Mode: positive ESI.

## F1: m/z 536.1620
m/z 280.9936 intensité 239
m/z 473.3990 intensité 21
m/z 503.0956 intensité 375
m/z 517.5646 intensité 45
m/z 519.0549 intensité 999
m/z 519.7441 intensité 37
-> Likely siloxane background ion. A better scan would help confirm this. Retention 27.3 min.

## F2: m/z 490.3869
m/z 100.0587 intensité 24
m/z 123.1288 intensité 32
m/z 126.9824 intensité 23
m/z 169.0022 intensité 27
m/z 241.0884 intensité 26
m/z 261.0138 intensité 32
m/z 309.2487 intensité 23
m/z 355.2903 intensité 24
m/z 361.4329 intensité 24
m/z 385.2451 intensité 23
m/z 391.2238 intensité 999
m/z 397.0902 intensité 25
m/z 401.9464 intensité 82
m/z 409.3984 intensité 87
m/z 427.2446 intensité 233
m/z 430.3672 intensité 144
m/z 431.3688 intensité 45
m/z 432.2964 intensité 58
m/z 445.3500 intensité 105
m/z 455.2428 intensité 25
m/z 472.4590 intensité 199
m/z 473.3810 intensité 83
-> Ion formula probably C30H52NO4+. Some main peaks are unassigned, so the spectrum may be mixed. Retention 27.6 min.

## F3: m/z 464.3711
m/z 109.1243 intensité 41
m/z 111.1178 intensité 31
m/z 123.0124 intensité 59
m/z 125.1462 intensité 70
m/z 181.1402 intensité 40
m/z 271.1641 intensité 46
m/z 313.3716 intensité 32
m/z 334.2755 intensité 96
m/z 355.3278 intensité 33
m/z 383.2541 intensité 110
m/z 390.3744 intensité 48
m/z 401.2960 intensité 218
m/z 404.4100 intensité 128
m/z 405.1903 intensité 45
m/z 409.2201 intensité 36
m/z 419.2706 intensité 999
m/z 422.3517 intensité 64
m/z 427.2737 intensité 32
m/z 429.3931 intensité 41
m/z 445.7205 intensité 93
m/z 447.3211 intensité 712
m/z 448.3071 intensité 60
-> Ion formula probably C28H50NO4+. Some main peaks are unassigned, so the spectrum may be mixed. Retention 27.7 min.

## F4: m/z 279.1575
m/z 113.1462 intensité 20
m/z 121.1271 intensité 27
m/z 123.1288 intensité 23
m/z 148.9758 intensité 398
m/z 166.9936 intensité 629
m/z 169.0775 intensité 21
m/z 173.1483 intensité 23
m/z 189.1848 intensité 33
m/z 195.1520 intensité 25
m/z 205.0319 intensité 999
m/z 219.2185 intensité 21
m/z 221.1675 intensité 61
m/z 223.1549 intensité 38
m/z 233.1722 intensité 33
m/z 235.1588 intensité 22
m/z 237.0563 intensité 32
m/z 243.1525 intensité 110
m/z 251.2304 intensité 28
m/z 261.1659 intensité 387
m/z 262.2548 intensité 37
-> Composition C16H23O4+; not identified further. A better scan would help confirm this. Some main peaks are unassigned, so the spectrum may be mixed. Retention 27.7 min.

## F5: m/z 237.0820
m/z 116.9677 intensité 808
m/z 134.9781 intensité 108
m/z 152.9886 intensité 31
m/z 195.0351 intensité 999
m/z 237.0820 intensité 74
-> Likely calcium adduct ion: CaC8H21O3S+. Retention 27.8 min.

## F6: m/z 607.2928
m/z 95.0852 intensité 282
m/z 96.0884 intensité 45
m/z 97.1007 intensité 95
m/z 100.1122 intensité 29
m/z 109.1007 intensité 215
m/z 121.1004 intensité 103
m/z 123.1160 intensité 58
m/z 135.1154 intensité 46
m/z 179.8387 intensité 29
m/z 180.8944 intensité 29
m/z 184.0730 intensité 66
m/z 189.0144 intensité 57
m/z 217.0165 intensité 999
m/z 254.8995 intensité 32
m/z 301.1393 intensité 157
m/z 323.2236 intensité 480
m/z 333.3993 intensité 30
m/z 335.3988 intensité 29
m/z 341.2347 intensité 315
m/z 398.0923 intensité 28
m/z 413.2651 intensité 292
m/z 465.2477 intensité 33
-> Low-mass fragments fit 123.1160 C9H15+, 121.1004 C9H13+, 109.1007 C8H13+, 97.1007 C7H13+, 95.0852 C7H11+. Retention 27.9 min.

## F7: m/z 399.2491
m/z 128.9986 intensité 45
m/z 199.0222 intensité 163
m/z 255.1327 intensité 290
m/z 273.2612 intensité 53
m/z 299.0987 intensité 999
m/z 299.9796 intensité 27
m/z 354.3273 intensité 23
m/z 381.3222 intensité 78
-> Composition C18H40O7P+; not identified further. A better scan would help confirm this. Some main peaks are unassigned, so the spectrum may be mixed. Retention 28.2 min.

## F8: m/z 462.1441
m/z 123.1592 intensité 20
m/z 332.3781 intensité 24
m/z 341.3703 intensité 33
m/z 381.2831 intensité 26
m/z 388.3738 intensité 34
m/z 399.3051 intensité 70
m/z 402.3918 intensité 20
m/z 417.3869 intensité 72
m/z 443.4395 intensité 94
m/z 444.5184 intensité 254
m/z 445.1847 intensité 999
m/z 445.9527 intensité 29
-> Likely siloxane background ion. A better scan would help confirm this. Retention 28.3 min.

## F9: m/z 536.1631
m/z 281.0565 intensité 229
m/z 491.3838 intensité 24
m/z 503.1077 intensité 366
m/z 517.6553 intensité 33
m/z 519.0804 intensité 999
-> Likely siloxane background ion. A better scan would help confirm this. Retention 28.4 min.

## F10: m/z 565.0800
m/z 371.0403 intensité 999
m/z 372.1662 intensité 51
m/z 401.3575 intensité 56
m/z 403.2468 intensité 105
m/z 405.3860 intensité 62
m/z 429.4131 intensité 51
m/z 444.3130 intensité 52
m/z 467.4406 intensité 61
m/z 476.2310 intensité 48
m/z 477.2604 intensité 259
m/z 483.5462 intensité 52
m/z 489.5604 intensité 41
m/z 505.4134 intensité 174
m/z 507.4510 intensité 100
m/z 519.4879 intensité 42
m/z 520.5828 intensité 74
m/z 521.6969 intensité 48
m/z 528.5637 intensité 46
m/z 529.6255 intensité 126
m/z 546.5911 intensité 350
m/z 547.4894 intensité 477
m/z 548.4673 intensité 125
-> Ion formula probably C16H27N2O16P2+. A better scan would help confirm this. Some main peaks are unassigned, so the spectrum may be mixed. Retention 28.5 min.

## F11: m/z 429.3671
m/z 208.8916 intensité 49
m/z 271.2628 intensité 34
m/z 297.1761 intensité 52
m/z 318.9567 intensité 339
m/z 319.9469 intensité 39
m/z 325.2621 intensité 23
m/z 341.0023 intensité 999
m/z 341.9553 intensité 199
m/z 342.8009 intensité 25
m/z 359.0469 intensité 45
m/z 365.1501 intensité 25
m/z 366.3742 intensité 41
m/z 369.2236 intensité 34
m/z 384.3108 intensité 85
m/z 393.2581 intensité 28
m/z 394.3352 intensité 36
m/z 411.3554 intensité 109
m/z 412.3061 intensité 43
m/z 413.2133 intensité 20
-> Likely siloxane background ion. A better scan would help confirm this. Retention 28.6 min.

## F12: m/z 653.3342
m/z 117.0096 intensité 514
m/z 147.0200 intensité 112 C5H8O3P+
m/z 159.0200 intensité 45 C6H8O3P+
m/z 165.0305 intensité 42 C5H10O4P+
m/z 189.0302 intensité 193 C7H10O4P+
m/z 211.0511 intensité 118 C10H12O3P+
m/z 241.0613 intensité 189 C11H14O4P+
m/z 245.0925 intensité 412 C11H18O4P+
m/z 259.0119 intensité 89 C6H13O7P2+
m/z 267.1129 intensité 41 C14H20O3P+
m/z 297.1237 intensité 83 C15H22O4P+
m/z 323.1755 intensité 199 C18H28O3P+
m/z 335.0430 intensité 62 C12H17O7P2+
m/z 353.1861 intensité 653 C19H30O4P+
m/z 361.0951 intensité 140 C15H23O6P2+
m/z 369.1816 intensité 66 C19H30O5P+
m/z 383.1963 intensité 337 C20H32O5P+
m/z 391.1054 intensité 576 C16H25O7P2+
m/z 401.2074 intensité 194
m/z 417.1573 intensité 216 C19H31O6P2+
m/z 447.1678 intensité 999 C20H33O7P2+
m/z 653.3332 intensité 488 C34H55O8P2+ (precursor)
-> Ion formula probably C34H55O8P2+. Retention 28.8 min.

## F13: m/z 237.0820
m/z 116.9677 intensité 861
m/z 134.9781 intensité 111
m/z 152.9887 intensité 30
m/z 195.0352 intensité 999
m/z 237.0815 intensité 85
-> Likely calcium adduct ion: CaC8H21O3S+. Retention 29.0 min.

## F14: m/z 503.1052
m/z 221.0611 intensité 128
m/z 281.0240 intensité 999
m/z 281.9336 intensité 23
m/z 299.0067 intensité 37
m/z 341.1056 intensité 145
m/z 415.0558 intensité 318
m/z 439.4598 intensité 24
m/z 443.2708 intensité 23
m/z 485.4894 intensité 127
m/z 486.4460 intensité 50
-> Likely siloxane background ion. A better scan would help confirm this. Retention 29.1 min.

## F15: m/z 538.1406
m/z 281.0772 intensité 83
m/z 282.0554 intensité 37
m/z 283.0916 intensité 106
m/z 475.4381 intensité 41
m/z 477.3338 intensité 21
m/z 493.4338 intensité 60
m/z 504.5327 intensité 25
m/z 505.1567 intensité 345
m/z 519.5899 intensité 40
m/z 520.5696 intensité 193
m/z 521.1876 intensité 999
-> Likely siloxane background ion. A better scan would help confirm this. Retention 29.3 min.

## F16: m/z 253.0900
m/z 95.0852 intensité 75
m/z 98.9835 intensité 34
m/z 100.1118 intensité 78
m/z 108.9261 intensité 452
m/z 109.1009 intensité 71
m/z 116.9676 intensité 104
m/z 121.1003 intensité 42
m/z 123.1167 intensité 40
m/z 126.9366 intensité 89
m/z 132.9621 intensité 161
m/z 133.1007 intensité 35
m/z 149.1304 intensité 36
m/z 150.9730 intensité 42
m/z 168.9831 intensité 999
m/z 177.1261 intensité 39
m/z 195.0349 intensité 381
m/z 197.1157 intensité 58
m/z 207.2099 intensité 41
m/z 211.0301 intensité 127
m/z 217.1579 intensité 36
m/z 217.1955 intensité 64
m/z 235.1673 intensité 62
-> Low-mass fragments fit 109.1009 C8H13+, 95.0852 C7H11+. Retention 29.3 min.

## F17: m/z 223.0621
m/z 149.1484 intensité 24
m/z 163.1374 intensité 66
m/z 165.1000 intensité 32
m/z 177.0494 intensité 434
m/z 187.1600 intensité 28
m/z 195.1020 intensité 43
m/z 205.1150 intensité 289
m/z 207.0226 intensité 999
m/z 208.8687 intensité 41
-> Likely siloxane background ion. A better scan would help confirm this. Retention 29.6 min.

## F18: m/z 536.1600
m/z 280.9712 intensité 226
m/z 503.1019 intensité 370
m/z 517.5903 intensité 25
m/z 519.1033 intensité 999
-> Likely siloxane background ion. A better scan would help confirm this. Retention 29.7 min.

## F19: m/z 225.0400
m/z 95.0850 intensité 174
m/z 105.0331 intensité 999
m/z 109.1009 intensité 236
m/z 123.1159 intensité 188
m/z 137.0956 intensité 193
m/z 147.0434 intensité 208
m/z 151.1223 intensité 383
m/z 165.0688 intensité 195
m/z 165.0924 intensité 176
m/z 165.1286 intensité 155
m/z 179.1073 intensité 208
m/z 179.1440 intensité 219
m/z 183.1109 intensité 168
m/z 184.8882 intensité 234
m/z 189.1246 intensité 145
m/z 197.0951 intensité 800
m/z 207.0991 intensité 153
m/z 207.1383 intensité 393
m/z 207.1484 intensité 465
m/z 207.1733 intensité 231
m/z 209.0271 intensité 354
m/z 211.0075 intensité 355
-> Unknown. Retention 29.8 min.

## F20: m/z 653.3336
m/z 117.0097 intensité 482
m/z 147.0200 intensité 109 C5H8O3P+
m/z 159.0199 intensité 47 C6H8O3P+
m/z 165.0303 intensité 50 C5H10O4P+
m/z 189.0304 intensité 178 C7H10O4P+
m/z 211.0509 intensité 107 C10H12O3P+
m/z 215.0823 intensité 39
m/z 241.0616 intensité 167 C11H14O4P+
m/z 245.0927 intensité 407 C11H18O4P+
m/z 259.0119 intensité 74 C6H13O7P2+
m/z 297.1240 intensité 82 C15H22O4P+
m/z 323.1759 intensité 215 C18H28O3P+
m/z 335.0432 intensité 64 C12H17O7P2+
m/z 353.1865 intensité 608 C19H30O4P+
m/z 361.0951 intensité 152 C15H23O6P2+
m/z 369.1814 intensité 71 C19H30O5P+
m/z 383.1968 intensité 334 C20H32O5P+
m/z 391.1056 intensité 567 C16H25O7P2+
m/z 401.2071 intensité 170
m/z 417.1577 intensité 213 C19H31O6P2+
m/z 447.1682 intensité 999 C20H33O7P2+
m/z 653.3340 intensité 490 C34H55O8P2+ (precursor)
-> Ion formula probably C34H55O8P2+. Retention 29.9 min.

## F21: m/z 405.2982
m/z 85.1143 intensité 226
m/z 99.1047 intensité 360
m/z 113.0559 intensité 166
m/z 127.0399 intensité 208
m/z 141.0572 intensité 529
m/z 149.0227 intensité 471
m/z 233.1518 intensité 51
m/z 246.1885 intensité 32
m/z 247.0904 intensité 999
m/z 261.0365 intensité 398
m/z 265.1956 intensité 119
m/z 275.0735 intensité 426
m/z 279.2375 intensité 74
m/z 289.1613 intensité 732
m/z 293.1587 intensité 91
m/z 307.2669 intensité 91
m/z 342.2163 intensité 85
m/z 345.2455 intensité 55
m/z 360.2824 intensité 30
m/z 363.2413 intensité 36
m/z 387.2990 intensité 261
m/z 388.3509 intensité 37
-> Ion formula probably C25H41O4+. A better scan would help confirm this. Some main peaks are unassigned, so the spectrum may be mixed. Retention 30.0 min.

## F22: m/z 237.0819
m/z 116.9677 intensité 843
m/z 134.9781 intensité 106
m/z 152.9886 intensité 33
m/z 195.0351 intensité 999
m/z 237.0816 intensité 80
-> Likely calcium adduct ion: CaC8H21O3S+. Retention 30.0 min.

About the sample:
Species: Mus musculus
Mass spectrometer: LTQ Orbitrap Velos
Study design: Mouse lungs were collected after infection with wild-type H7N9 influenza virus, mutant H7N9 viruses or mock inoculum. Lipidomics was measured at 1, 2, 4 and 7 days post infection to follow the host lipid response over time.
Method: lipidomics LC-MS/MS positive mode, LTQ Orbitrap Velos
Treatment: mock infection (PBS)
Material: lung
Time: 1 days
Study: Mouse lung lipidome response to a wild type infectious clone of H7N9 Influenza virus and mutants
Keywords: omics, lipidomics, H7N9
MassIVE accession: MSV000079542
